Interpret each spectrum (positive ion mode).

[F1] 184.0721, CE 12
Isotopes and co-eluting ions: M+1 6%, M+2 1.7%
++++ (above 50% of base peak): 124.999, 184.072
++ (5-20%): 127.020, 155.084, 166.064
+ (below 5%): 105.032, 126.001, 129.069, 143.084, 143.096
Composition C5H15NO4P+; not identified further. A better scan would help confirm this. Confidence 0.98. Retention 512 s.
Fragment ions: m/z 124.999 C2H6O4P+ loss of C3H9N | m/z 184.072 C5H15NO4P+ precursor

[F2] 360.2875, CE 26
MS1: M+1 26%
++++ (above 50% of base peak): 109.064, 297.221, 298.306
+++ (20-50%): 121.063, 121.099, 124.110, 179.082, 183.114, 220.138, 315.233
Best ion formula, uncertain: C23H38NO2+. A better scan would help confirm this. Some main peaks are unassigned, so the spectrum may be mixed. Retention 512 s.

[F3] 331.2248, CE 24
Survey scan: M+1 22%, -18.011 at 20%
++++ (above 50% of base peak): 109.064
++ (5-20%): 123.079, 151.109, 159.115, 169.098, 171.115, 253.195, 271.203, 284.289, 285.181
[M+H]+ of C21H30O3; best candidate, uncertain: hydroxyprogesterone, CC(=O)C1(O)CCC2C3CCC4=CC(=O)CCC4(C)C3CCC21C. Confidence 0.54. Retention 512 s.
Possible structures for C21H30O3 [M+H]+ (probability): hydroxyprogesterone, CC(=O)C1(O)CCC2C3CCC4=CC(=O)CCC4(C)C3CCC21C 54% | 16alpha-hydroxyprogesterone, CC(=O)C1C(O)CC2C3CCC4=CC(=O)CCC4(C)C3CCC21C 11% | CC(=O)C1CCC2(O)C3CCC4=CC(=O)CCC4(C)C3CCC12C 5% | CC(=O)C1(O)CC(C)C2C3CCC4=CC(=O)CCC4C3CCC21C 5% | 15beta-Hydroxyprogesterone, CC(=O)C1CC(O)C2C3CCC4=CC(=O)CCC4(C)C3CCC12C 3% | not listed 22%
Fragment ions: m/z 109.064 C7H9O+ | m/z 123.079 C8H11O+ | m/z 159.115 C12H15+ | m/z 171.115 C13H15+ | m/z 271.203 C19H27O+ loss of C2H4O2

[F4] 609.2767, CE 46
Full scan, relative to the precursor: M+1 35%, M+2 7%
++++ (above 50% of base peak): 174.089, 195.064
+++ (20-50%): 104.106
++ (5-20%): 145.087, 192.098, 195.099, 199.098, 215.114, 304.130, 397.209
[M+H]+ of C33H40N2O9, probably Reserpine, COC(=O)C1C2CC3c4[nH]c5cc(OC)ccc5c4CCN3CC2CC(OC(=O)c2cc(OC)c(OC)c(OC)c2)C1OC. Confidence 0.71. Retention 513 s.
Possible structures for C33H40N2O9 [M+H]+ (probability): Reserpine, COC(=O)C1C2CC3c4[nH]c5cc(OC)ccc5c4CCN3CC2CC(OC(=O)c2cc(OC)c(OC)c(OC)c2)C1OC 71% | Methoserpidine, COC(=O)C1C2CC3c4[nH]c5ccc(OC)cc5c4CCN3CC2CC(OC(=O)c2cc(OC)c(OC)c(OC)c2)C1OC 22% | not listed 7%
Fragment ions: m/z 104.106 C5H14NO+ | m/z 145.087 C10H11N+• | m/z 174.089 C11H12NO+ | m/z 195.064 C10H11O4+ | m/z 195.099 C11H15O3+ | m/z 304.130 C20H18NO2+ | m/z 397.209 C23H29N2O4+

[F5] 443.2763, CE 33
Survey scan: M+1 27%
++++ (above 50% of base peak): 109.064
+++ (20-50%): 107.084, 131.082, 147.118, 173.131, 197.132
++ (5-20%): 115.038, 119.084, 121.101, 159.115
Best ion formula, uncertain: C27H39O5+. Confidence 0.58. Retention 513 s.
Fragment ions: m/z 107.084 C8H11+ | m/z 109.064 C7H9O+ | m/z 115.038 C5H7O3+ | m/z 119.084 C9H11+ | m/z 121.101 C9H13+ | m/z 159.115 C12H15+ | m/z 173.131 C13H17+ | m/z 197.132 C15H17+

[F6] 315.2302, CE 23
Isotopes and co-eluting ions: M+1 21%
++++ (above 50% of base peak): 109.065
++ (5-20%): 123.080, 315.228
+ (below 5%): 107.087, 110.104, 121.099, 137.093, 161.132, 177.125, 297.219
[M+H]+ of C21H30O2; best candidate, uncertain: progesterone, CC(=O)C1CCC2C3CCC4=CC(=O)CCC4(C)C3CCC12C. Class: Steroids and steroid derivatives. Confidence 0.59. Retention 515 s.
Possible structures for C21H30O2 [M+H]+ (probability): progesterone, CC(=O)C1CCC2C3CCC4=CC(=O)CCC4(C)C3CCC12C 59% | C=C1CCC(O)CC1=CC=C1CCCC2(C)C(C(C)=O)CCC12 8% | CC(=O)C1CCC2C1CCC1(C)C2CCC2=CC(=O)CCC21C 7% | CC(C)C12CCC3C(CCC4=CC(=O)CCC43C)C1CCC2=O 4% | not listed 22%
Fragment ions: m/z 109.065 C7H9O+ | m/z 121.099 C9H13+ | m/z 123.080 C8H11O+ | m/z 161.132 C12H17+ | m/z 297.219 C21H29O+ loss of H2O | m/z 315.228 C21H31O2+ precursor

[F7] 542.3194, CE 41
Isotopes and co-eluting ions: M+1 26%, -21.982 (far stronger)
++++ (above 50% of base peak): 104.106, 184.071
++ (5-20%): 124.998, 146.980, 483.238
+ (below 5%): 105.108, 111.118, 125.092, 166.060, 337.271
Probably LPC 18:2, C26H50NO7P, as [M+Na]+. A better scan would help confirm this. Confidence 0.75. Retention 515 s.
Fragment ions: m/z 104.106 C5H14NO+ | m/z 146.980 C2H5NaO4P+ | m/z 337.271 C21H37O3+

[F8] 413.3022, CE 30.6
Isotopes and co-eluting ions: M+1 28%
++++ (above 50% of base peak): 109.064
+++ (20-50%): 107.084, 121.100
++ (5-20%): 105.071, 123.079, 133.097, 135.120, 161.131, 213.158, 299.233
Best ion formula, uncertain: C27H41O3+. A better scan would help confirm this. Confidence 0.88. Retention 515 s.
Fragment ions: m/z 107.084 C8H11+ | m/z 109.064 C7H9O+ | m/z 121.100 C9H13+ | m/z 123.079 C8H11O+ | m/z 161.131 C12H17+

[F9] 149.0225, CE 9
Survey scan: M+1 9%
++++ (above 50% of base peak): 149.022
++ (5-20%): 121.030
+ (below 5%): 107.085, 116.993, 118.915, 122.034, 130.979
Best ion formula, uncertain: C8H5O3+. Retention 515 s.

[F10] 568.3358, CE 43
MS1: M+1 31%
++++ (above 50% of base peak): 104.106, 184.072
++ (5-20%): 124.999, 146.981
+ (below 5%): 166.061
Ion C30H51NO7P+, likely [M+H]+ of C30H50NO7P; structure open. Class: Glycerophospholipids. Confidence 0.84. Retention 518 s.
Fragment ions: m/z 104.106 C5H14NO+ | m/z 124.999 C2H6O4P+ | m/z 166.061 C5H13NO3P+ | m/z 184.072 C5H15NO4P+

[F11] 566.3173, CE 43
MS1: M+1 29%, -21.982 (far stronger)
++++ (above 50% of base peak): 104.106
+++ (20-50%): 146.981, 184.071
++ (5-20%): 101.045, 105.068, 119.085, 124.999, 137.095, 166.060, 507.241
A weak lead: LPC 20:4, C28H50NO7P, [M+Na]+. A better scan would help confirm this. Confidence 0.54. Retention 519 s.
Fragment ions: m/z 104.106 C5H14NO+ | m/z 105.068 C8H9+ | m/z 119.085 C9H11+ | m/z 137.095 C9H13O+ | m/z 146.981 C2H5NaO4P+

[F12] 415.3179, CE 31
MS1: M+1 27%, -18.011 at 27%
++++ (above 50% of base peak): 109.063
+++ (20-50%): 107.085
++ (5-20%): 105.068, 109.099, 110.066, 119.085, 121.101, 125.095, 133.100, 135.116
Ion C27H43O3+, likely [M+H]+ of C27H42O3; structure open. Class: Steroids and steroid derivatives. Confidence 0.86. Retention 519 s.
Fragment ions: m/z 105.068 C8H9+ | m/z 107.085 C8H11+ | m/z 109.063 C7H9O+ | m/z 109.099 C8H13+ | m/z 119.085 C9H11+ | m/z 121.101 C9H13+ | m/z 125.095 C8H13O+ | m/z 133.100 C10H13+ | m/z 135.116 C10H15+

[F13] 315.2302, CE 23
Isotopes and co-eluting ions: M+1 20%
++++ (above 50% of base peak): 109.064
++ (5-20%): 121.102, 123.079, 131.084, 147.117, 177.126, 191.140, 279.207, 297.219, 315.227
[M+H]+ of C21H30O2; best candidate, uncertain: progesterone, CC(=O)C1CCC2C3CCC4=CC(=O)CCC4(C)C3CCC12C. Class: Steroids and steroid derivatives. Confidence 0.57. Retention 525 s.
Possible structures for C21H30O2 [M+H]+ (probability): progesterone, CC(=O)C1CCC2C3CCC4=CC(=O)CCC4(C)C3CCC12C 57% | C=C1CCC(O)CC1=CC=C1CCCC2(C)C(C(C)=O)CCC12 8% | CC(=O)C1CCC2C1CCC1(C)C2CCC2=CC(=O)CCC21C 7% | CC(C)C12CCC3C(CCC4=CC(=O)CCC43C)C1CCC2=O 4% | not listed 24%
Fragment ions: m/z 109.064 C7H9O+ | m/z 123.079 C8H11O+ | m/z 131.084 C10H11+ | m/z 147.117 C11H15+ | m/z 177.126 C12H17O+ | m/z 297.219 C21H29O+ loss of H2O | m/z 315.227 C21H31O2+ precursor

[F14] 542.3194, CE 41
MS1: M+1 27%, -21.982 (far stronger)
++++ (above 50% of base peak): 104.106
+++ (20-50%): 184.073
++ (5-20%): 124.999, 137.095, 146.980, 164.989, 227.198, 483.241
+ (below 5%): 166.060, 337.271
Probably LPC 18:2, C26H50NO7P, as [M+Na]+. Confidence 0.79. Retention 525 s.
Fragment ions: m/z 104.106 C5H14NO+ | m/z 137.095 C9H13O+ | m/z 146.980 C2H5NaO4P+ | m/z 227.198 C14H27O2+ | m/z 337.271 C21H37O3+

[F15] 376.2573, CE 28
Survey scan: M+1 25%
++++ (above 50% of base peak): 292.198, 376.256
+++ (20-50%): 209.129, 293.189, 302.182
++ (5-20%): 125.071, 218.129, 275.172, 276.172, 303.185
Best ion formula, uncertain: C21H34N3O3+. This ion alone may not settle the call. Retention 526 s.

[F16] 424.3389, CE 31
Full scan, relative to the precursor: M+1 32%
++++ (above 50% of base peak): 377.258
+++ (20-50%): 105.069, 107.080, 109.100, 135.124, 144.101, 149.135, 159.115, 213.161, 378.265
Best ion formula, uncertain: C25H46NO4+. Some main peaks are unassigned, so the spectrum may be mixed. Retention 530 s.

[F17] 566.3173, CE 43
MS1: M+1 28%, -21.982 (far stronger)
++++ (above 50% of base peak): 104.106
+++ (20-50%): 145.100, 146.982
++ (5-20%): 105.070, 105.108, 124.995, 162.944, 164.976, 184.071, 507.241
A weak lead: LPC 20:4, C28H50NO7P, [M+Na]+. Confidence 0.60. Retention 530 s.
Fragment ions: m/z 104.106 C5H14NO+ | m/z 105.070 C8H9+ | m/z 145.100 C11H13+

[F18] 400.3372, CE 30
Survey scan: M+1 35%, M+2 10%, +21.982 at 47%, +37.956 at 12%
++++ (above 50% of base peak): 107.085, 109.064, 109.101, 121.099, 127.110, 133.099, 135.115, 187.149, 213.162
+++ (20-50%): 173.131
Best ion formula, uncertain: C23H46NO4+. A better scan would help confirm this. Confidence 0.69. Retention 531 s.
Fragment ions: m/z 107.085 C8H11+ | m/z 109.064 C7H9O+ | m/z 109.101 C8H13+ | m/z 127.110 C8H15O+ | m/z 133.099 C10H13+ | m/z 135.115 C10H15+ | m/z 173.131 C13H17+ | m/z 213.162 C16H21+

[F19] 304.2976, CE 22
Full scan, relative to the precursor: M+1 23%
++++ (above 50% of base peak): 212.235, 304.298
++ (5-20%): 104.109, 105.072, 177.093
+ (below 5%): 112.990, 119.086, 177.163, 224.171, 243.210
Tentatively Benzododecinium, CCCCCCCCCCCC[N+](C)(C)Cc1ccccc1 or a related isomer (C21H38N, [M]+). Class: Benzene and substituted derivatives. Confidence 0.65. Retention 534 s.
Possible structures for C21H38N [M]+ (probability): Benzododecinium, CCCCCCCCCCCC[N+](C)(C)Cc1ccccc1 43% | not listed 57%
Fragment ions: m/z 212.235 C14H30N+ loss of C7H8 | m/z 304.298 C21H38N+ precursor

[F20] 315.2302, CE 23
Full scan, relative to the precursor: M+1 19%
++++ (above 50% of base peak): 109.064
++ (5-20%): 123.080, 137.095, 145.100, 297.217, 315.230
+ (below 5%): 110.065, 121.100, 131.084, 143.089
[M+H]+ of C21H30O2; best candidate, uncertain: progesterone, CC(=O)C1CCC2C3CCC4=CC(=O)CCC4(C)C3CCC12C. Confidence 0.57. Retention 537 s.
Possible structures for C21H30O2 [M+H]+ (probability): progesterone, CC(=O)C1CCC2C3CCC4=CC(=O)CCC4(C)C3CCC12C 57% | C=C1CCC(O)CC1=CC=C1CCCC2(C)C(C(C)=O)CCC12 8% | CC(=O)C1CCC2C1CCC1(C)C2CCC2=CC(=O)CCC21C 7% | CC(C)C12CCC3C(CCC4=CC(=O)CCC43C)C1CCC2=O 4% | not listed 24%
Fragment ions: m/z 109.064 C7H9O+ | m/z 121.100 C9H13+ | m/z 123.080 C8H11O+ | m/z 131.084 C10H11+ | m/z 137.095 C9H13O+ | m/z 145.100 C11H13+ | m/z 315.230 C21H31O2+ precursor

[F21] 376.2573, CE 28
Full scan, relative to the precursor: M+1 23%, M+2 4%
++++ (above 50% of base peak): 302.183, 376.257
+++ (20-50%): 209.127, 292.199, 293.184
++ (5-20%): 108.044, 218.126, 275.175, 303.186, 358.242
Ion C21H34N3O3+, likely [M+H]+ of C21H33N3O3; structure open. Class: Benzene and substituted derivatives. Confidence 0.90. Retention 537 s.
Possible structures for C21H33N3O3 [M+H]+ (probability): CC(C)(C)C(=O)Nc1cc(NC(=O)C(C)(C)C)cc(NC(=O)C(C)(C)C)c1 62% | not listed 38%
Fragment ions: m/z 108.044 C6H6NO+ | m/z 209.127 C11H17N2O2+ | m/z 275.175 C16H23N2O2+ | m/z 292.199 C16H26N3O2+ loss of C5H8O | m/z 293.184 C16H25N2O3+ loss of C5H9N | m/z 302.183 C17H24N3O2+ loss of C4H10O | m/z 376.257 C21H34N3O3+ precursor

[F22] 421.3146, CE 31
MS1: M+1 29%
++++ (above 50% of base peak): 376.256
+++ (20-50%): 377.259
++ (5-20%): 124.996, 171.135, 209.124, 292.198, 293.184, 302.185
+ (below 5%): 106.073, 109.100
Neutral losses: C2H7N to 376.256. Candidate ion formulas, none certain: C23H41N4O3+ (score 0.40, explains 59%). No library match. Retention 539 s.

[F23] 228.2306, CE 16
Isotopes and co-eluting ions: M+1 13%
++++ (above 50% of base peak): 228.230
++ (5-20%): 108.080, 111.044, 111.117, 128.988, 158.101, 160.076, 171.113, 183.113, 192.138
No confident formula. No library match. Retention 540 s.

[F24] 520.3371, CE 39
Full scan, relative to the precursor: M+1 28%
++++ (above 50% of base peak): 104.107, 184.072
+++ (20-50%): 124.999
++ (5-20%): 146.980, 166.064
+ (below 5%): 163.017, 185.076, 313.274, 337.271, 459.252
Ion C26H51NO7P+, likely [M+H]+ of C26H50NO7P; structure open. Class: Glycerophospholipids. Confidence 0.95. Retention 542 s.
Fragment ions: m/z 104.107 C5H14NO+ | m/z 124.999 C2H6O4P+ | m/z 166.064 C12H8N+ | m/z 184.072 C5H15NO4P+

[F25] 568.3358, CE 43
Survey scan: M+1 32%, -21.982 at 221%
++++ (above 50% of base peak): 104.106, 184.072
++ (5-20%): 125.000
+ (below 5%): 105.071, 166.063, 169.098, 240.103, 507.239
Ion C30H51NO7P+, likely [M+H]+ of C30H50NO7P; structure open. Class: Glycerophospholipids. Confidence 0.84. Retention 543 s.
Fragment ions: m/z 104.106 C5H14NO+ | m/z 125.000 C2H6O4P+ | m/z 184.072 C5H15NO4P+

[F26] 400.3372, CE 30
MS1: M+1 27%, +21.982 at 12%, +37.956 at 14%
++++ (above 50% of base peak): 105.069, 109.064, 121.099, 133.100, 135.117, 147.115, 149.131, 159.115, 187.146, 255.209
Best ion formula, uncertain: C23H46NO4+. A better scan would help confirm this. Confidence 0.80. Retention 543 s.
Fragment ions: m/z 105.069 C8H9+ | m/z 109.064 C7H9O+ | m/z 133.100 C10H13+ | m/z 147.115 C11H15+ | m/z 149.131 C11H17+ | m/z 187.146 C14H19+

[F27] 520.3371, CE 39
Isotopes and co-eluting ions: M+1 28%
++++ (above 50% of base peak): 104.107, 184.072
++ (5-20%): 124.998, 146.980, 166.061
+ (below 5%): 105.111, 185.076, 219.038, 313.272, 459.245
Ion C26H51NO7P+, likely [M+H]+ of C26H50NO7P; structure open. Class: Glycerophospholipids. Confidence 0.95. Retention 549 s.
Fragment ions: m/z 104.107 C5H14NO+ | m/z 124.998 C2H6O4P+ | m/z 166.061 C5H13NO3P+ | m/z 184.072 C5H15NO4P+

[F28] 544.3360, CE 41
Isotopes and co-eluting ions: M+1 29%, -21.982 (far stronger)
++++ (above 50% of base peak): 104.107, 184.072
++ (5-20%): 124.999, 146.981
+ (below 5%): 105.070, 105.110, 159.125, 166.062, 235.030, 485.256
Probably LPC 20:4, C28H50NO7P, as [M+H]+. Confidence 0.79. Retention 549 s.
Fragment ions: m/z 104.107 C5H14NO+ | m/z 124.999 C2H6O4P+ | m/z 184.072 C5H15NO4P+

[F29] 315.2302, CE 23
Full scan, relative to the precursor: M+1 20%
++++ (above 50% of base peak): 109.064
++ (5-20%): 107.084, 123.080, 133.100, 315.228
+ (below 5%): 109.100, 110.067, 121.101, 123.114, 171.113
[M+H]+ of C21H30O2; best candidate, uncertain: progesterone, CC(=O)C1CCC2C3CCC4=CC(=O)CCC4(C)C3CCC12C. Class: Steroids and steroid derivatives. Confidence 0.58. Retention 550 s.
Possible structures for C21H30O2 [M+H]+ (probability): progesterone, CC(=O)C1CCC2C3CCC4=CC(=O)CCC4(C)C3CCC12C 58% | C=C1CCC(O)CC1=CC=C1CCCC2(C)C(C(C)=O)CCC12 8% | CC(=O)C1CCC2C1CCC1(C)C2CCC2=CC(=O)CCC21C 7% | CC(C)C12CCC3C(CCC4=CC(=O)CCC43C)C1CCC2=O 4% | not listed 23%
Fragment ions: m/z 109.064 C7H9O+ | m/z 123.080 C8H11O+ | m/z 133.100 C10H13+ | m/z 315.228 C21H31O2+ precursor

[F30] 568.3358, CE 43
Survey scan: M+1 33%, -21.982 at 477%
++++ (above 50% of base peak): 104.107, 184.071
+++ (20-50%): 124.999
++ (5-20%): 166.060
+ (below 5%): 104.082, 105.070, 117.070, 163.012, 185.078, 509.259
Ion C30H51NO7P+, likely [M+H]+ of C30H50NO7P; structure open. Class: Glycerophospholipids. Confidence 0.84. Retention 552 s.
Fragment ions: m/z 104.107 C5H14NO+ | m/z 105.070 C8H9+ | m/z 117.070 C9H9+ | m/z 124.999 C2H6O4P+ | m/z 184.071 C5H15NO4P+

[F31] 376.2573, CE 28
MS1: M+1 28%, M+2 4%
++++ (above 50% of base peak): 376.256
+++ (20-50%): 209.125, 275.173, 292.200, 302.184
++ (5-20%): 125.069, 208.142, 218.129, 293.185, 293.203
[M+H]+ of C21H33N3O3; best candidate, uncertain: CC(C)(C)C(=O)Nc1cc(NC(=O)C(C)(C)C)cc(NC(=O)C(C)(C)C)c1. Class: Benzene and substituted derivatives. Confidence 0.50. Retention 552 s.
Possible structures for C21H33N3O3 [M+H]+ (probability): CC(C)(C)C(=O)Nc1cc(NC(=O)C(C)(C)C)cc(NC(=O)C(C)(C)C)c1 50% | not listed 50%
Fragment ions: m/z 208.142 C11H18N3O+ | m/z 218.129 C14H18O2+• | m/z 275.173 C16H23N2O2+ | m/z 292.200 C16H26N3O2+ loss of C5H8O | m/z 293.185 C16H25N2O3+ loss of C5H9N | m/z 302.184 C17H24N3O2+ loss of C4H10O | m/z 376.256 C21H34N3O3+ precursor

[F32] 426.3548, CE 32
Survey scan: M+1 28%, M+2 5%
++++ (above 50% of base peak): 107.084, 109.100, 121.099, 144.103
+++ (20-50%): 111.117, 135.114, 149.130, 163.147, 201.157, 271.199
Best ion formula, uncertain: C25H48NO4+. Retention 556 s.

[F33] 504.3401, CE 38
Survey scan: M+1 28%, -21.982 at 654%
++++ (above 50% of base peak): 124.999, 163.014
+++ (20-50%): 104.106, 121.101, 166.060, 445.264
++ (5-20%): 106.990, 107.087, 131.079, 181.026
Probably LPC O-16:0, C24H52NO6P, as [M+Na]+. This ion alone may not settle the call. Confidence 0.85. Retention 556 s.
Fragment ions: m/z 104.106 C5H14NO+ | m/z 445.264 C21H43NaO6P+ loss of C3H9N

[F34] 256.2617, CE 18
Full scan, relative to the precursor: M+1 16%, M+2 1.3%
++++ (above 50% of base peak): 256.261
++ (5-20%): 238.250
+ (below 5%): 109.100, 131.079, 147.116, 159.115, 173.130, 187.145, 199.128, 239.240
Composition C16H34NO+; not identified further. May be an in-source fragment. Retention 562 s.

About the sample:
Species: Homo sapiens
MS platform: Agilent 6550 QTOF
Run details: material: follicular fluid; method: RPLC positive mode; sample source: Follicular fluid; fertility status: Control
Data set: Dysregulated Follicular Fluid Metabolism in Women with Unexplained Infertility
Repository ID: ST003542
